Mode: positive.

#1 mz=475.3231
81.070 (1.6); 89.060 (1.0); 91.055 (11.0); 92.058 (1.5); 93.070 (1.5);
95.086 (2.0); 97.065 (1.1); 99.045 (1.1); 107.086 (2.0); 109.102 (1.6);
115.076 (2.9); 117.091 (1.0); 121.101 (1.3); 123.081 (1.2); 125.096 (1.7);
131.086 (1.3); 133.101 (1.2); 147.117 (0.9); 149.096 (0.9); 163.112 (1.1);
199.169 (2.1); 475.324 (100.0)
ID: C23H48NaO8+; most likely C23H48O8 as [M+Na]+. No structure assigned. Another ion of the same compound would help confirm this. (p = 0.73). Retention time: 5.1 min.
Peak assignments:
475.324 precursor
199.169 C12H23O2+
163.112 C11H15O+
149.096 C10H13O+
147.117 C11H15+
133.101 C10H13+
131.086 C10H11+
125.096 C8H13O+
123.081 C8H11O+
121.101 C9H13+
117.091 C6H13O2+
115.076 C6H11O2+
109.102 C8H13+
107.086 C8H11+
99.045 C5H7O2+
97.065 C6H9O+
95.086 C7H11+
93.070 C7H9+
91.055 C7H7+
89.060 C4H9O2+
81.070 C6H9+

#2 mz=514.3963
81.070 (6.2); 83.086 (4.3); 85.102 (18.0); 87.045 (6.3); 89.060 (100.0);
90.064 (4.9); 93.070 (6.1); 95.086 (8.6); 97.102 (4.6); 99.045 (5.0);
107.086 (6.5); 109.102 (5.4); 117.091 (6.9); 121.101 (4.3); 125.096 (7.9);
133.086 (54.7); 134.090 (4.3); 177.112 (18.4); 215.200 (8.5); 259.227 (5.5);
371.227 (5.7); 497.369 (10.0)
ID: Tentatively CCCCCCCCCOCCOCCOCCOCCOCCOCCOCCOCCO (C25H52O9, [M+NH4]+). Class: Organooxygen compounds. (p = 0.61). Retention time: 5.1 min.
Peak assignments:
497.369 C25H53O9+
371.227 C16H35O9+
259.227 C15H31O3+
215.200 C13H27O2+
177.112 C8H17O4+
133.086 C6H13O3+
125.096 C8H13O+
121.101 C9H13+
117.091 C6H13O2+
109.102 C8H13+
107.086 C8H11+
99.045 C5H7O2+
97.102 C7H13+
95.086 C7H11+
93.070 C7H9+
89.060 C4H9O2+
87.045 C4H7O2+
85.102 C6H13+
83.086 C6H11+
81.070 C6H9+
Candidates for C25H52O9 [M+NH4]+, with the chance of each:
CCCCCCCCCOCCOCCOCCOCCOCCOCCOCCOCCO (61%)
none of these (39%)

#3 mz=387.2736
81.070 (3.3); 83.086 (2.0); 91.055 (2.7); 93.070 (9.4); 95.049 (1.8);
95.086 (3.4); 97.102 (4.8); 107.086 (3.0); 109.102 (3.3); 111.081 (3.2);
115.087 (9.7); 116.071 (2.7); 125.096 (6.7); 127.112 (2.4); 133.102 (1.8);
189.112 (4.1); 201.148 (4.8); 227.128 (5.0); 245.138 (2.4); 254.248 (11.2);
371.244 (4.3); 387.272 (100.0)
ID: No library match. No confident formula. Fragments with one fitting formula: 133.102 C10H13+, 127.112 C8H15O+, 125.096 C8H13O+, 116.071 C5H10NO2+, 115.087 C5H11N2O+, 111.081 C7H11O+, 109.102 C8H13+, 107.086 C8H11+, 97.102 C7H13+, 95.086 C7H11+, 95.049 C6H7O+, 93.070 C7H9+, 91.055 C7H7+, 83.086 C6H11+, 81.070 C6H9+. Often a marker: 91.055 (benzyl or tropylium); isomers are possible. Retention time: 5.1 min.

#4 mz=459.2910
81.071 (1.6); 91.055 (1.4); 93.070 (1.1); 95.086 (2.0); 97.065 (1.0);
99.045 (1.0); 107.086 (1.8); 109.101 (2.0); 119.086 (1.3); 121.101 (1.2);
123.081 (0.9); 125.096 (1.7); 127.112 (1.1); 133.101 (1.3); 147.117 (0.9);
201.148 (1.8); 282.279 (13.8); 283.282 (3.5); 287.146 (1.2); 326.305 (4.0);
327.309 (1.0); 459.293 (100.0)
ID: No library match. No confident formula. Fragments with one fitting formula: 147.117 C11H15+, 133.101 C10H13+, 127.112 C8H15O+, 125.096 C8H13O+, 123.081 C8H11O+, 121.101 C9H13+, 119.086 C9H11+, 109.101 C8H13+, 107.086 C8H11+, 99.045 C5H7O2+, 97.065 C6H9O+, 95.086 C7H11+, 93.070 C7H9+, 91.055 C7H7+, 81.071 C6H9+. Retention time: 5.1 min.

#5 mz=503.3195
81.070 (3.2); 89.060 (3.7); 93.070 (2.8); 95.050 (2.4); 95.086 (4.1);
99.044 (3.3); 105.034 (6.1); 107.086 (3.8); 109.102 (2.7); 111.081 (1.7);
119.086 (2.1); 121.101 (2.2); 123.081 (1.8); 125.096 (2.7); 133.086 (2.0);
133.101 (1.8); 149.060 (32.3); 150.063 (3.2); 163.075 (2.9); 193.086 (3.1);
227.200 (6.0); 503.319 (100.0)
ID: Tentatively CCCCCCCCCC(=O)OCCOCCOCCOCCOCCOCCOCCO (C24H48O9, [M+Na]+). Class: Fatty Acyls. Another ion of the same compound would help confirm this. (p = 0.66). Retention time: 5.1 min.
Peak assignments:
503.319 precursor
227.200 C14H27O2+
193.086 C11H13O3+
163.075 C10H11O2+
149.060 C9H9O2+
133.101 C10H13+
133.086 C6H13O3+
125.096 C8H13O+
123.081 C8H11O+
121.101 C9H13+
119.086 C9H11+
111.081 C7H11O+
109.102 C8H13+
107.086 C8H11+
105.034 C7H5O+
99.044 C5H7O2+
95.086 C7H11+
95.050 C6H7O+
93.070 C7H9+
89.060 C4H9O2+
81.070 C6H9+

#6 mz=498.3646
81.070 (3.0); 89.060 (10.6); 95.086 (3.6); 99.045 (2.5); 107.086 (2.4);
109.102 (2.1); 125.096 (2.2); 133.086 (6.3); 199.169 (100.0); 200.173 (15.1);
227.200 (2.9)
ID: [M+NH4]+ of C24H48O9, probably CCCCCCCCCC(=O)OCCOCCOCCOCCOCCOCCOCCO. Class: Fatty Acyls. (p = 0.71). Retention time: 5.1 min.
Peak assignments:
199.169 C12H23O2+
133.086 C6H13O3+
89.060 C4H9O2+
Candidates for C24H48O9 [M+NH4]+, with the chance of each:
CCCCCCCCCC(=O)OCCOCCOCCOCCOCCOCCOCCO (71%)
none of these (29%)

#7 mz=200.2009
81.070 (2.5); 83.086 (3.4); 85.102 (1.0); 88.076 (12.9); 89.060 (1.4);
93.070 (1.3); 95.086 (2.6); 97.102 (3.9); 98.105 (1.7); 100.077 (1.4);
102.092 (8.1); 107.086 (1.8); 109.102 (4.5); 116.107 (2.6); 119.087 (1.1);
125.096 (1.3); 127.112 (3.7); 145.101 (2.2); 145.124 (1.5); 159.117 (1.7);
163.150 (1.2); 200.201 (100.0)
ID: [M+H]+ of C12H25NO; probably Dodecanamide, CCCCCCCCCCCC(N)=O or a near isomer. (p = 0.72). Retention time: 5.2 min.
Peak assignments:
200.201 precursor
127.112 C8H15O+
116.107 C6H14NO+
109.102 C8H13+
107.086 C8H11+
102.092 C5H12NO+
97.102 C7H13+
95.086 C7H11+
93.070 C7H9+
88.076 C4H10NO+
83.086 C6H11+
81.070 C6H9+
Candidates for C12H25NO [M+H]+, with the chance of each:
Dodecanamide, CCCCCCCCCCCC(N)=O (72%)
none of these (28%)

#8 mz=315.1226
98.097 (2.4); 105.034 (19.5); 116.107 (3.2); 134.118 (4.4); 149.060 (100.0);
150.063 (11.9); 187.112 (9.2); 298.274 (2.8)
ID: [M+H]+ of C18H18O5; probably Diethylene glycol dibenzoate, O=C(OCCOCCOC(=O)c1ccccc1)c1ccccc1 or a near isomer. (p = 0.88). Retention time: 5.2 min.
Peak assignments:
187.112 C13H15O+
149.060 C9H9O2+
105.034 C7H5O+
Candidates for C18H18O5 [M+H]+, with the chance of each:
Diethylene glycol dibenzoate, O=C(OCCOCCOC(=O)c1ccccc1)c1ccccc1 (42%)
none of these (58%)

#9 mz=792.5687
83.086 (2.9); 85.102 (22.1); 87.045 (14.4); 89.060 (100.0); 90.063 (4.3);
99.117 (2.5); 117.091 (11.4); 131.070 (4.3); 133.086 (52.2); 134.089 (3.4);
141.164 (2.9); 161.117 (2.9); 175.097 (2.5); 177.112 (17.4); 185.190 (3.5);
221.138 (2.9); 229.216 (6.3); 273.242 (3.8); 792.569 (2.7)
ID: [M+NH4]+ of C38H78O15; a weak lead is CCCCCCCCCCOCCOCCOCCOCCOCCOCCOCCOCCOCCOCCOCCOCCOCCOCCO or something close to it. Class: Organooxygen compounds. (p = 0.69). Retention time: 5.2 min.
Peak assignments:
792.569 precursor
229.216 C14H29O2+
177.112 C8H17O4+
133.086 C6H13O3+
131.070 C6H11O3+
117.091 C6H13O2+
89.060 C4H9O2+
87.045 C4H7O2+
85.102 C6H13+
Candidates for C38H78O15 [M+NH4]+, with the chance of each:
CCCCCCCCCCOCCOCCOCCOCCOCCOCCOCCOCCOCCOCCOCCOCCOCCOCCO (69%)
none of these (31%)

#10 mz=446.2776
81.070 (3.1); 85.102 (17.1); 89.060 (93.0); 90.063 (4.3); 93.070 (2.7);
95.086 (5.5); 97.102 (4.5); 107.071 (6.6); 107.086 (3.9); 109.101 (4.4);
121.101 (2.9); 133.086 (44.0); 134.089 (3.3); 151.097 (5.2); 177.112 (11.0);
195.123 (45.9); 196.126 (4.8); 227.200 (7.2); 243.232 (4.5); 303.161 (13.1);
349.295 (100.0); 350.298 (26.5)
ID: C22H40NO8+; most likely C22H36O8 as [M+NH4]+. No structure assigned. This scan alone may not settle the call. (p = 0.70). Retention time: 5.2 min.
Peak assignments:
243.232 C15H31O2+
227.200 C14H27O2+
195.123 C8H19O5+
177.112 C8H17O4+
151.097 C6H15O4+
133.086 C6H13O3+
109.101 C8H13+
107.071 C4H11O3+
97.102 C7H13+
95.086 C7H11+
89.060 C4H9O2+
85.102 C6H13+
Candidates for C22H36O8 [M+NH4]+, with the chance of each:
CC1(C)COC(=O)CCCCC(=O)OCC(C)(C)COC(=O)CCCCC(=O)OC1 (40%)
none of these (60%)

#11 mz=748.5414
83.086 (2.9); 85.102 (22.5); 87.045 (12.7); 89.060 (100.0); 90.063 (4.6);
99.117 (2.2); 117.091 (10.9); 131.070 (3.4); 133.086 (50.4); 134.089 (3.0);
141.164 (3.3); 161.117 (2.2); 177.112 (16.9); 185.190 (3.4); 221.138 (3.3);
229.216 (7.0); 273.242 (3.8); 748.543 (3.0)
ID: [M+NH4]+ of C36H74O14; a weak lead is CCCCCCCCCCOCCOCCOCCOCCOCCOCCOCCOCCOCCOCCOCCOCCOCCO or something close to it. Class: Organooxygen compounds. (p = 0.58). Retention time: 5.2 min.
Peak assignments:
748.543 precursor
229.216 C14H29O2+
177.112 C8H17O4+
133.086 C6H13O3+
117.091 C6H13O2+
89.060 C4H9O2+
87.045 C4H7O2+
85.102 C6H13+
Candidates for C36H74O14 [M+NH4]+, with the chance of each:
CCCCCCCCCCOCCOCCOCCOCCOCCOCCOCCOCCOCCOCCOCCOCCOCCO (58%)
none of these (42%)

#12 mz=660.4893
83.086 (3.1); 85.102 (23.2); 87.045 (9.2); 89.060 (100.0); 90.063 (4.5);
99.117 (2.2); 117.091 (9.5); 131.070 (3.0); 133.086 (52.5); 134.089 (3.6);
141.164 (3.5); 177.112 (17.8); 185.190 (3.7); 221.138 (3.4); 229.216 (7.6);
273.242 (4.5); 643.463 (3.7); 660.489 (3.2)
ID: [M+NH4]+ of C32H66O12; a weak lead is CCCCCCCCCCOCCOCCOCCOCCOCCOCCOCCOCCOCCOCCOCCO or something close to it. Class: Organooxygen compounds. (p = 0.59). Retention time: 5.2 min.
Peak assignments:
660.489 precursor
273.242 C16H33O3+
229.216 C14H29O2+
177.112 C8H17O4+
133.086 C6H13O3+
117.091 C6H13O2+
89.060 C4H9O2+
87.045 C4H7O2+
85.102 C6H13+
Candidates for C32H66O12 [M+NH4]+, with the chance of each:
CCCCCCCCCCOCCOCCOCCOCCOCCOCCOCCOCCOCCOCCOCCO (59%)
none of these (41%)

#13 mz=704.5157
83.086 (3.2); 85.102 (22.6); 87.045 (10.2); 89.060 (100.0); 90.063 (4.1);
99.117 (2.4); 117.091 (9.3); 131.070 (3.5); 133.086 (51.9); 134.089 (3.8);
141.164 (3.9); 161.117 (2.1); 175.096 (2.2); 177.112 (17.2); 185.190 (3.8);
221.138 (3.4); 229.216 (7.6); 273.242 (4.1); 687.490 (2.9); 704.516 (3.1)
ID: [M+NH4]+ of C34H70O13; a weak lead is CCCCCCCCCCOCCOCCOCCOCCOCCOCCOCCOCCOCCOCCOCCOCCO or something close to it. Class: Organooxygen compounds. (p = 0.54). Retention time: 5.2 min.
Peak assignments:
704.516 precursor
273.242 C16H33O3+
229.216 C14H29O2+
177.112 C8H17O4+
133.086 C6H13O3+
117.091 C6H13O2+
89.060 C4H9O2+
87.045 C4H7O2+
85.102 C6H13+
Candidates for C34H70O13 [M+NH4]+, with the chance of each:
CCCCCCCCCCOCCOCCOCCOCCOCCOCCOCCOCCOCCOCCOCCOCCO (54%)
none of these (46%)

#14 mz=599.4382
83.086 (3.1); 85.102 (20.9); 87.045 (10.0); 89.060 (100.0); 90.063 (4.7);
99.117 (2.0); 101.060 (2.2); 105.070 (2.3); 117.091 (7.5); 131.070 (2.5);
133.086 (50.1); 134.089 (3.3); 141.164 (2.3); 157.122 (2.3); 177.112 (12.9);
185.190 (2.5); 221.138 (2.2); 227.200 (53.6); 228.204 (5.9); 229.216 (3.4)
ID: Tentative composition C30H63O11+. The call may need more than this one scan. (p = 0.58). Retention time: 5.2 min.
Peak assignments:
227.200 C14H27O2+
177.112 C8H17O4+
133.086 C6H13O3+
117.091 C6H13O2+
89.060 C4H9O2+
87.045 C4H7O2+
85.102 C6H13+
Candidates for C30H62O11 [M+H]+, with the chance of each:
PPG (10), CC(O)COC(C)COC(C)COC(C)COC(C)COC(C)COC(C)COC(C)COC(C)COC(C)CO (28%)
CC(O)COC(C)COC(C)COC(C)COC(C)COCC(C)OCC(C)OCC(C)OCC(C)OCC(C)O (5%)
none of these (67%)

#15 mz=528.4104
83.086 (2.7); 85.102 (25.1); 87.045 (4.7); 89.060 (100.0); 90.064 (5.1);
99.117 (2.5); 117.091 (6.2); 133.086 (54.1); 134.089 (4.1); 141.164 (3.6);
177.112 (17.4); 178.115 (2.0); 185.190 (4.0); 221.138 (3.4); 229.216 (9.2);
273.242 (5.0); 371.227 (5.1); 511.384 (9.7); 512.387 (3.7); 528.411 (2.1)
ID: [M+NH4]+ of C26H54O9; a weak lead is CCCCCCCCCCOCCOCCOCCOCCOCCOCCOCCOCCO or something close to it. Class: Organooxygen compounds. (p = 0.58). Retention time: 5.2 min.
Peak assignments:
528.411 precursor
511.384 C26H55O9+
371.227 C16H35O9+
273.242 C16H33O3+
229.216 C14H29O2+
177.112 C8H17O4+
133.086 C6H13O3+
117.091 C6H13O2+
89.060 C4H9O2+
87.045 C4H7O2+
85.102 C6H13+
Candidates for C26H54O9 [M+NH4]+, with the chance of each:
CCCCCCCCCCOCCOCCOCCOCCOCCOCCOCCOCCO (58%)
none of these (42%)

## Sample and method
Listed for the study as a whole: Homo sapiens, environmental samples
Instrument: Orbitrap (Q-Exactive)
Preparation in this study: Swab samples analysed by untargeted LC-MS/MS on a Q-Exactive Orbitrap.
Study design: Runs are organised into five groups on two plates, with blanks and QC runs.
Material: swab
